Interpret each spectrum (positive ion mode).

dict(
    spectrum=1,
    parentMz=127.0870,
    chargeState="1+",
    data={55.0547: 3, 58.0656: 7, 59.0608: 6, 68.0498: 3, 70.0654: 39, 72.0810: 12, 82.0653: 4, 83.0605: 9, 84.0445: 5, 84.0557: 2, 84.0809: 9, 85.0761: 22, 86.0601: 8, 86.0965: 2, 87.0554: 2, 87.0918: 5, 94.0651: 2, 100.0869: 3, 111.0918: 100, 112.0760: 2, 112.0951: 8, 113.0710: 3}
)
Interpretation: Composition C6H11N2O+; not identified further. Observed at 3.1 min.

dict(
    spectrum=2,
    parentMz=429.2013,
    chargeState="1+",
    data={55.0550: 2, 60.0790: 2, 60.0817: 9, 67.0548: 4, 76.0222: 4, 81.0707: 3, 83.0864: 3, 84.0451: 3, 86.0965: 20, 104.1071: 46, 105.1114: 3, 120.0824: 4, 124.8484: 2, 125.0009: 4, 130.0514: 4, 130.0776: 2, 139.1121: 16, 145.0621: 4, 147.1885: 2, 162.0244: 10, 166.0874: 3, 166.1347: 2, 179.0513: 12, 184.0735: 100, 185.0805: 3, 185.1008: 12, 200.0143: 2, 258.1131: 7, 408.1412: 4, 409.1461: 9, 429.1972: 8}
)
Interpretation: Fragments with one fitting formula: 104.1071 C5H14NO+, 86.0965 C5H12N+, 60.0817 C3H10N+. Often a marker: 104.1071 (choline); isomers are possible. No formula scored well. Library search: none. Observed at 2.3 min.

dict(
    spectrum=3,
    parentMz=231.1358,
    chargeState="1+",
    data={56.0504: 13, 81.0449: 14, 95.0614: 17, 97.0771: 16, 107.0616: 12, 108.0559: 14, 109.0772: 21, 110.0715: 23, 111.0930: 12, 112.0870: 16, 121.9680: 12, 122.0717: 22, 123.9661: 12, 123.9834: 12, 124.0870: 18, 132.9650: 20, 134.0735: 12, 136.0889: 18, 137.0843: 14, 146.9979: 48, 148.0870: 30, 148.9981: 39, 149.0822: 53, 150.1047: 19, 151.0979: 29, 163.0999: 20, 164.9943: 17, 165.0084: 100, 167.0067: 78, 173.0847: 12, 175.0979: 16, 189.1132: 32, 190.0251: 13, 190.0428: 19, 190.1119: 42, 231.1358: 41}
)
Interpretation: Composition C11H15N6+; not identified further. Another ion of the same compound would help confirm this. Some main peaks are unassigned, so the spectrum may be mixed. Observed at 7.7 min.

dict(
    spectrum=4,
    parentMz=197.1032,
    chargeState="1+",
    data={55.0550: (5, "C4H7+"), 57.0706: (8, "C4H9+"), 70.0660: (11, "C4H8N+"), 72.0816: (13, "C4H10N+"), 74.0967: 26, 81.0708: (4, "C6H9+"), 83.0862: (8, "C6H11+"), 85.0767: (5, "C4H9N2+"), 95.0615: (12, "C5H7N2+"), 95.0863: 4, 96.0565: (11, "C4H6N3+"), 97.0772: (9, "C5H9N2+"), 100.0768: (13, "C5H10NO+ loss of C3H3N3O"), 109.0773: 10, 110.0726: 9, 111.0918: (20, "C6H11N2+ loss of C2H2N2O2"), 112.0880: 13, 113.0836: 62, 113.1083: (5, "C6H13N2+ loss of C2N2O2"), 113.9649: 5, 114.1040: 4, 126.1034: (4, "C6H12N3+ loss of C2HNO2"), 126.9568: 5, 136.0886: 4, 137.0824: (83, "C6H9N4+ loss of C2H4O2"), 138.1045: 13, 153.1034: 4, 153.1155: 15, 155.0928: (73, "C6H11N4O+ loss of C2H2O"), 155.1308: 5, 179.0930: (100, "C8H11N4O+ loss of H2O"), 179.1316: 10, 180.0987: 12, 180.1154: 5, 181.1469: 5, 197.1038: (25, "C8H13N4O2+ (precursor)")}
)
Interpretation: Ion C8H13N4O2+, likely [M+H]+ of C8H12N4O2; structure open. Observed at 3.2 min.

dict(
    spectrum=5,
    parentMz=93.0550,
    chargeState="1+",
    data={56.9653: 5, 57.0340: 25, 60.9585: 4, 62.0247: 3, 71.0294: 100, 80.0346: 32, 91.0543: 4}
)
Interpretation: Composition C3H9O3+; not identified further. Some main peaks are unassigned, so the spectrum may be mixed. Observed at 0.5 min.

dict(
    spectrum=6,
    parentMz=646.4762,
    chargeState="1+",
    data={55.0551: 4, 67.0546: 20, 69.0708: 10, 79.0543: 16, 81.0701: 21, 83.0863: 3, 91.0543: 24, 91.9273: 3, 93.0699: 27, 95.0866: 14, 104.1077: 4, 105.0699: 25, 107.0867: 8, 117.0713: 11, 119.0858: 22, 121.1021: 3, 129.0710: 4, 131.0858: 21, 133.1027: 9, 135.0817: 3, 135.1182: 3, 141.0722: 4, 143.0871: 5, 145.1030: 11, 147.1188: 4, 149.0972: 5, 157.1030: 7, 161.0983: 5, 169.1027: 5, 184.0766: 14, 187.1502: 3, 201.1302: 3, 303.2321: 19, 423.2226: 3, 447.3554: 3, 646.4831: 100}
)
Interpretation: Fragments with one fitting formula: 149.0972 C10H13O+, 131.0858 C10H11+, 129.0710 C10H9+, 121.1021 C9H13+, 119.0858 C9H11+, 107.0867 C8H11+, 105.0699 C8H9+, 104.1077 C5H14NO+, 95.0866 C7H11+, 93.0699 C7H9+, 91.0543 C7H7+, 83.0863 C6H11+, 81.0701 C6H9+, 79.0543 C6H7+, 69.0708 C5H9+, 67.0546 C5H7+, 55.0551 C4H7+. Often a marker: 91.0543 (benzyl or tropylium); isomers are possible. No formula scored well. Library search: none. Observed at 4.0 min.

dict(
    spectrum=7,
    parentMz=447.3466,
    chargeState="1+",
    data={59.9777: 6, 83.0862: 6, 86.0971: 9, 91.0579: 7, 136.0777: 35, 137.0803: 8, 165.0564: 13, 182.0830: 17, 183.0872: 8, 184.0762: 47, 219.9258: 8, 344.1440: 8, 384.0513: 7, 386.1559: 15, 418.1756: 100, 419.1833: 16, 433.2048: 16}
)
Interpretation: Fragments with one fitting formula: 86.0971 C5H12N+, 83.0862 C6H11+. No formula scored well. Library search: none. Observed at 4.9 min.

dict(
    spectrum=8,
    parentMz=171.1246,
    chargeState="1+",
    data={55.0547: (17, "C4H7+"), 58.0656: (16, "C3H8N+"), 59.0608: (46, "C2H7N2+"), 69.0702: (14, "C5H9+"), 70.0654: (30, "C4H8N+"), 72.0447: (52, "C3H6NO+ loss of C4H9N3"), 72.0811: (63, "C4H10N+ loss of C3H5N3O"), 83.0605: (23, "C4H7N2+ loss of C3H8N2O"), 83.0857: 21, 84.0818: (17, "C5H10N+ loss of C2H5N3O"), 85.0762: (36, "C4H9N2+ loss of C3H6N2O"), 86.0602: (16, "C4H8NO+ loss of C3H7N3"), 89.0710: (72, "C3H9N2O+ loss of C4H6N2"), 97.0762: (17, "C5H9N2+ loss of C2H6N2O"), 98.0725: 16, 99.0917: (17, "C5H11N2+ loss of C2H4N2O"), 100.0870: (15, "C4H10N3+ loss of C3H5NO"), 109.0775: 14, 110.0718: (13, "C5H8N3+ loss of C2H7NO"), 111.0558: (13, "C5H7N2O+ loss of C2H8N2"), 111.0918: (64, "C6H11N2+ loss of CH4N2O"), 112.0771: 25, 112.0884: 18, 113.0712: (23, "C5H9N2O+ loss of C2H6N2"), 113.1074: (100, "C6H13N2+ loss of CH2N2O"), 115.0869: (12, "C5H11N2O+ loss of C2H4N2"), 126.0929: 17, 126.1042: 15, 127.0882: 19, 127.1247: 14, 128.1201: 19, 148.9774: 18, 154.0998: 26, 154.1361: 73, 156.1136: 13, 171.1261: (33, "C7H15N4O+ (precursor)")}
)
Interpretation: Ion C7H15N4O+, likely [M+H]+ of C7H14N4O; structure open. Observed at 5.3 min.

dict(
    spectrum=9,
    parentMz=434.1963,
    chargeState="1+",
    data={57.0344: (20, "C3H5O+"), 60.0453: (17, "C2H6NO+"), 69.0706: (8, "C5H9+"), 70.0660: (20, "C4H8N+"), 71.0864: (7, "C5H11+"), 72.0815: (7, "C4H10N+"), 75.0448: (13, "C3H7O2+"), 76.0220: (30, "C2H6NS+"), 84.0408: 5, 84.0445: (24, "C4H6NO+"), 84.0817: (21, "C5H10N+"), 86.0974: (22, "C5H12N+"), 93.0555: (20, "C3H9O3+"), 99.0810: (7, "C6H11O+"), 102.0558: (7, "C4H8NO2+"), 109.1021: (6, "C8H13+"), 127.1117: (24, "C8H15O+"), 129.0672: 8, 129.1041: 21, 130.0515: 21, 132.0462: 13, 144.0117: (11, "C5H6NO2S+"), 155.0712: (6, "C8H11O3+"), 159.0861: 100, 160.0887: 11, 162.0241: (59, "C8H6N2S+•"), 179.0484: 38, 184.1179: 7, 184.1352: 5, 185.0996: (5, "C10H17OS+"), 202.1293: 18, 233.0619: 5, 287.1417: (91, "C13H23N2O3S+"), 288.1487: 8, 307.1715: 5, 359.1669: (11, "C15H25N3O7+•")}
)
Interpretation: Ion C18H32N3O7S+, likely [M+H]+ of C18H31N3O7S; structure open. Likely class: Carboxylic acids and derivatives. Observed at 2.1 min.
Structure candidates for C18H31N3O7S [M+H]+, most likely first: 21% CCCCCC(=O)CCSCC(NC(=O)CCC(N)C(=O)O)C(=O)NCC(=O)O (in silico) | 79% not listed

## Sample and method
Organism: Mus musculus
MS platform: Q-Exactive
Preparation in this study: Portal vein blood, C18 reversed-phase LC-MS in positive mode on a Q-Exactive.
Material: portal vein blood
Genotype: LDLR knockout
Method: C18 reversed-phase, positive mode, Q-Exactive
Medium: high-fat diet
Study: Mouse Blood Metabolites
Tags: Mouse, Blood
